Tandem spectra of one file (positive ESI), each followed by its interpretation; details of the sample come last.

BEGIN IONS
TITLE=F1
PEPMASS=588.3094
70.0645 16 C4H8N+
156.0483 7
183.1170 9 C14H15+
199.1102 44
216.0958 8
217.1367 34
218.1309 9
227.1054 49 C15H15O2+
229.1267 18
245.1256 28
247.1275 10 C10H19N2O5+
344.1839 100
345.1872 22
374.1720 10 C19H24N3O5+
378.1577 13
392.1802 9
439.2858 10
491.2558 12 C24H35N4O7+ (loss of C5H7NO)
END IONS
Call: Likely formula C29H41N5O8 ([M+H]+, ion C29H42N5O8+). A better scan would help confirm this. Confidence 0.80. It comes off at 2.7 min.

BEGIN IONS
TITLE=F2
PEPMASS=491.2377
70.0631 18
86.0966 14 C5H12N+
104.0552 30
116.0729 27
120.0835 51 C5H14NS+
181.0982 27 C9H13N2O2+
201.1071 38 C9H17N2OS+
202.1155 14
217.1365 100 C10H21N2OS+
218.1302 18
229.1056 69
245.1252 86 C9H17N4O4+
246.1356 22 C11H20NO5+
263.1412 49
264.1445 19
328.1649 26 C18H22N3O3+
360.1877 13
376.1672 66
END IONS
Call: Ion formula probably C24H35N4O5S+. A better scan would help confirm this. Confidence 0.67. It comes off at 2.8 min.

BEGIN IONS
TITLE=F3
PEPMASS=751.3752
169.1364 36
197.1263 17
198.1298 16 C14H16N+
209.0949 12 C15H13O+
227.1013 15
233.1289 36 C13H17N2O2+
261.1240 43 C14H17N2O3+
263.1408 74
265.1105 12 C15H13N4O+
298.1712 12 C9H24N5O6+
326.1671 51
327.1666 13
342.1774 18
360.1925 22
461.2311 33
489.2278 100
490.2369 27
751.3660 38 C38H51N6O10+ (precursor)
END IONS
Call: Tentatively CC(C)C(NC(=O)C1CCCN1C(=O)C(N)Cc1ccc(O)cc1)C(=O)NC(CCC(=O)O)C(=O)N1CCCC1C(=O)NC(Cc1ccccc1)C(=O)O or a related isomer (C38H50N6O10, [M+H]+). A better scan would help confirm this. Confidence 0.52. It comes off at 2.8 min.
Ranked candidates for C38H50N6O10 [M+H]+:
52% CC(C)C(NC(=O)C1CCCN1C(=O)C(N)Cc1ccc(O)cc1)C(=O)NC(CCC(=O)O)C(=O)N1CCCC1C(=O)NC(Cc1ccccc1)C(=O)O
48% other

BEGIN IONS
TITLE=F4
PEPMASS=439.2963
70.0634 6 C4H8N+
126.0554 5 C6H8NO2+
183.1490 25 C10H19N2O+
184.1521 6
186.1068 6
201.1284 9 C14H17O+
211.1459 17
213.1238 9 C10H17N2O3+
229.1548 100 C11H21N2O3+
230.1583 21
231.1553 7
277.1158 5
291.6906 5
318.1522 8
326.2061 75 C16H28N3O4+
327.2106 12
358.1504 16
389.1305 6
END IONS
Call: Likely formula C22H38N4O5 ([M+H]+, ion C22H39N4O5+). A better scan would help confirm this. Confidence 0.77. It comes off at 2.9 min.

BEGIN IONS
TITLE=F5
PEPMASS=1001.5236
155.0822 18 C7H11N2O2+
217.1339 15 C13H17N2O+
229.1579 15 C16H21O+
230.1138 53
233.1270 32
245.1297 19
252.1378 17 C17H18NO+
261.1276 32
337.2254 100
338.2308 19
365.2166 71
366.2206 15
408.1813 26
484.2801 15
594.3251 74
595.3338 13
772.3962 14
1001.5121 35 C50H69N10O12+ (precursor)
END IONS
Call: Likely formula C50H68N10O12 ([M+H]+, ion C50H69N10O12+). A better scan would help confirm this. Confidence 0.85. It comes off at 2.9 min.
Ranked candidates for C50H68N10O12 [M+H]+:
39% CCC(C)C(NC(=O)C1CCCN1C(=O)CNC(=O)C1CCCN1C(=O)C(Cc1ccccc1)NC(=O)C1CCCN1C(=O)C(N)Cc1ccc(O)cc1)C(=O)N1CCCC1C(=O)NC(CC(N)=O)C(=O)O
61% other

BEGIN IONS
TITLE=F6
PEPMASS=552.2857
155.0864 10 C12H11+
170.0773 10
185.0913 12
198.1120 12
227.1496 11
229.1549 100
244.1128 11
251.1490 10
276.1094 9
296.1378 14
297.1518 11
324.2274 15
325.1328 11 C17H17N4O3+
342.1389 17
439.1967 72
440.1951 39
520.6670 10
527.6863 13
END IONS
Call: Ion formula probably C27H39N5NaO6+. This ion alone may not settle the call. Confidence 0.56. It comes off at 2.9 min.

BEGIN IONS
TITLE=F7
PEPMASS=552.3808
70.0658 5 C4H8N+
132.1064 5
170.0520 5
183.1487 34 C10H19N2O+
190.0756 4
211.1439 63 C11H19N2O2+
212.1457 9
229.1562 100
230.1534 22 C15H20NO+
235.1827 4 C14H23N2O+
245.1154 5
306.2137 7 C12H28N5O4+
315.1466 4
324.2194 14 C18H30NO4+
414.6712 4
421.2780 5 C22H37N4O4+
473.9840 4
END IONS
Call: Likely formula C28H49N5O6 ([M+H]+, ion C28H50N5O6+). Confidence 0.77. It comes off at 3.1 min.
Ranked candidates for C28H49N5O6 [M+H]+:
15% CC(C)CC(N)C(=O)N1CCCC1C(=O)NC(CC(C)C)C(=O)N1CCCC1C(=O)NC(CC(C)C)C(=O)O
3% CCC(C)C(N)C(=O)N1CCCC1C(=O)NC(C(=O)N1CCCC1C(=O)NC(C(=O)O)C(C)CC)C(C)CC (in silico)
82% other

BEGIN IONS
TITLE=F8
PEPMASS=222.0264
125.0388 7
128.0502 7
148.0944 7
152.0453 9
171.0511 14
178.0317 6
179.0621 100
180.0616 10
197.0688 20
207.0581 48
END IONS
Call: Reads as calcium adduct ion (CaC9H12NOS+). Confidence 0.74. It comes off at 3.4 min.

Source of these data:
Organism: Pseudomonas aeruginosa
Acquired on: microTOF LC
Extract: ethyl acetate/methanol
Strain: PA14
Genotype: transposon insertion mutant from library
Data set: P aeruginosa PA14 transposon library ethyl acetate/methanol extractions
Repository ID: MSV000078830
